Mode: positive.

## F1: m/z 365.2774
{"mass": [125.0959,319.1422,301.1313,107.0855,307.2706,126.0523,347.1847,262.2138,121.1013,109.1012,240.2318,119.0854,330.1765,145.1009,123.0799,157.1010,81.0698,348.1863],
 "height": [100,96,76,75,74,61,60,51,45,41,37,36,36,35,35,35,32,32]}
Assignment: By mass alone: 157.1010 C12H13+, 145.1009 C11H13+, 125.0959 C8H13O+, 121.1013 C9H13+, 119.0854 C9H11+, 109.1012 C8H13+, 107.0855 C8H11+, 81.0698 C6H9+. It comes off at 513 s.

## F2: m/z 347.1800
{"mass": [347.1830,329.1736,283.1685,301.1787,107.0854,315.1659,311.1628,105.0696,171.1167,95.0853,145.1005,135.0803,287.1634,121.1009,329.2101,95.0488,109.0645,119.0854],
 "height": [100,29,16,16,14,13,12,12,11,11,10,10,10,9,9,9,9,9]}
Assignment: By mass alone: 171.1167 C13H15+, 145.1005 C11H13+, 135.0803 C9H11O+, 121.1009 C9H13+, 119.0854 C9H11+, 109.0645 C7H9O+, 107.0854 C8H11+, 105.0696 C8H9+, 95.0853 C7H11+. It comes off at 528 s.

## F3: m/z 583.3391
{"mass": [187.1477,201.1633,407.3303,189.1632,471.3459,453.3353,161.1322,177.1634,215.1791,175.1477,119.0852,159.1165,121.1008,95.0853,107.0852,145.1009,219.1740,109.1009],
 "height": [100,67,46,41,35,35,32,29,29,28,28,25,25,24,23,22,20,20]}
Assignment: Formula candidates: C31H52O8P+ (score 0.39, explains 100%). By mass alone: 161.1322 C12H17+, 159.1165 C12H15+, 145.1009 C11H13+, 121.1008 C9H13+, 119.0852 C9H11+, 109.1009 C8H13+, 107.0852 C8H11+, 95.0853 C7H11+. It comes off at 519 s.

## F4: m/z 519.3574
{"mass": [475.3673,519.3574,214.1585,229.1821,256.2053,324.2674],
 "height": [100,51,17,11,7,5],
 "ann": ["C32H47N2O+ loss of CO2","C33H47N2O3+ (precursor)","C15H20N+","C16H23N+•","C18H26N+","C23H34N+"]}
Assignment: Likely formula C33H46N2O3 ([M+H]+, ion C33H47N2O3+). Confidence 0.73. It comes off at 527 s.

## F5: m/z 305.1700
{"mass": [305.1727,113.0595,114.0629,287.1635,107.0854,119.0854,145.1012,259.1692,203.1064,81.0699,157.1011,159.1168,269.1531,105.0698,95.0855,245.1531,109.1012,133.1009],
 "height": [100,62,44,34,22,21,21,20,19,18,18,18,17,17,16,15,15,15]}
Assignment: By mass alone: 159.1168 C12H15+, 157.1011 C12H13+, 145.1012 C11H13+, 119.0854 C9H11+, 113.0595 C6H9O2+, 109.1012 C8H13+, 107.0854 C8H11+, 105.0698 C8H9+, 95.0855 C7H11+, 81.0699 C6H9+. It comes off at 520 s.

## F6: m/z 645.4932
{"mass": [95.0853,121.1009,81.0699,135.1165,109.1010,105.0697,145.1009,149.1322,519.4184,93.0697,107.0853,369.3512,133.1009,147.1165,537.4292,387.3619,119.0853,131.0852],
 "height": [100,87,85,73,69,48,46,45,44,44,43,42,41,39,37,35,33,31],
 "ann": ["C7H11+","C9H13+","C6H9+","C10H15+","C8H13+","C8H9+","C11H13+","C11H17+","","C7H9+","C8H11+","","C10H13+","C11H15+","","","C9H11+","C10H11+"]}
Assignment: Tentative composition C36H69O9+. Another ion of the same compound would help confirm this. Confidence 0.74. It comes off at 516 s.

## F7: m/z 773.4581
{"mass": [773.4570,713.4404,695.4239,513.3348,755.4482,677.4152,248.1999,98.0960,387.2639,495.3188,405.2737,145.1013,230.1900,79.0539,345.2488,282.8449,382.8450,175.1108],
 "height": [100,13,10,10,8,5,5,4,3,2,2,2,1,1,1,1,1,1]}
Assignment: Precursor loses H2O to 755.4482. By mass alone: 145.1013 C11H13+, 98.0960 C6H12N+, 79.0539 C6H7+. It comes off at 530 s.

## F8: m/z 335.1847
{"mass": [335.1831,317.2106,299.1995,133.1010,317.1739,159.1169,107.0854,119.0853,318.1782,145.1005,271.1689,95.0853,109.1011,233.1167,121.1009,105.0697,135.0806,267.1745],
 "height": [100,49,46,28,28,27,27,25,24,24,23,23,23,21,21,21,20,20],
 "ann": ["C19H27O5+ (precursor)","","","C10H13+","C19H25O4+ loss of H2O","C12H15+","C8H11+","C9H11+","","C11H13+","C18H23O2+ loss of CH2O2 + H2O","C7H11+","C8H13+","C14H17O3+","C9H13+","C8H9+","C9H11O+",""]}
Assignment: Ion formula C19H27O5+; adduct and structure open. Confidence 0.90. It comes off at 519 s.

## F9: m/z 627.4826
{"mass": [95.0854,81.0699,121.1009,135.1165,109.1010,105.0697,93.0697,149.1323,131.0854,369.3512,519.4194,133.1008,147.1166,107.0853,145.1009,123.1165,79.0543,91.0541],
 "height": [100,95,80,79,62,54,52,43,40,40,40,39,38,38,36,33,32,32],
 "ann": ["C7H11+","C6H9+","C9H13+","C10H15+","C8H13+","C8H9+","C7H9+","C11H17+","C10H11+","","","C10H13+","C11H15+","C8H11+","C11H13+","C9H15+","C6H7+","C7H7+"]}
Assignment: Likely formula C36H66O8 ([M+H]+, ion C36H67O8+). Confidence 0.84. It comes off at 517 s.

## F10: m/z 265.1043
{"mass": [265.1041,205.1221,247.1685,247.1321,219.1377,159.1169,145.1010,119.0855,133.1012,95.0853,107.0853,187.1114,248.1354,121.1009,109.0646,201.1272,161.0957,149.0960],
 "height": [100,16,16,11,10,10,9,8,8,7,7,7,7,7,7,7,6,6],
 "ann": ["C12H18NaO5+ (precursor)","","","","","","C11H13+","C9H11+","C10H13+","C7H11+","C8H11+","","","C9H13+","C7H9O+","","C11H13O+","C10H13O+"]}
Assignment: Tentative composition C12H18NaO5+. Confidence 0.55. It comes off at 511 s.

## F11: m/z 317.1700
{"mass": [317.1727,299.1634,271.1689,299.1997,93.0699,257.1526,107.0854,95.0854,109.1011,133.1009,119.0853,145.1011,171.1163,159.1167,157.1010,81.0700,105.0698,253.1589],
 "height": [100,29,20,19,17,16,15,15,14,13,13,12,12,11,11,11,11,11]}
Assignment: By mass alone: 159.1167 C12H15+, 157.1010 C12H13+, 145.1011 C11H13+, 119.0853 C9H11+, 109.1011 C8H13+, 107.0854 C8H11+, 105.0698 C8H9+, 95.0854 C7H11+, 93.0699 C7H9+, 81.0700 C6H9+. It comes off at 524 s.

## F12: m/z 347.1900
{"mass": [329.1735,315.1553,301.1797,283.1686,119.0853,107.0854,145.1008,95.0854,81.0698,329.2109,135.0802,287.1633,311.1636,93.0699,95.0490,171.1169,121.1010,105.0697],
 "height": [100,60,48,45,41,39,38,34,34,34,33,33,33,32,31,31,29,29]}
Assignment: By mass alone: 171.1169 C13H15+, 145.1008 C11H13+, 135.0802 C9H11O+, 121.1010 C9H13+, 119.0853 C9H11+, 107.0854 C8H11+, 105.0697 C8H9+, 95.0854 C7H11+, 95.0490 C6H7O+, 93.0699 C7H9+, 81.0698 C6H9+. It comes off at 522 s.

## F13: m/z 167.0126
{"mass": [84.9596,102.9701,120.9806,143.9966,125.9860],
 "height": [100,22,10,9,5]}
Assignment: Reads as inorganic or metal-containing ion. Confidence 0.80. It comes off at 519 s.

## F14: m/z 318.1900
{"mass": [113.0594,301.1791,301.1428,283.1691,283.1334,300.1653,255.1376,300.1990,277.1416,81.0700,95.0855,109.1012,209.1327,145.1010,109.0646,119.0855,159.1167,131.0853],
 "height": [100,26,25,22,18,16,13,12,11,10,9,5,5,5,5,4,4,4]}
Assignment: Ion formula C15H28NO6+; adduct and structure open. A better scan would help confirm this. It comes off at 515 s.

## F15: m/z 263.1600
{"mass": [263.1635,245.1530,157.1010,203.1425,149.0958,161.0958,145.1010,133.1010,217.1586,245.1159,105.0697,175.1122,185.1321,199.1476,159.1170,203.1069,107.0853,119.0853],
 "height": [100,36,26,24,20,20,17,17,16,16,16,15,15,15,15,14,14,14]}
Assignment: By mass alone: 107.0853 C8H11+. It comes off at 512 s.
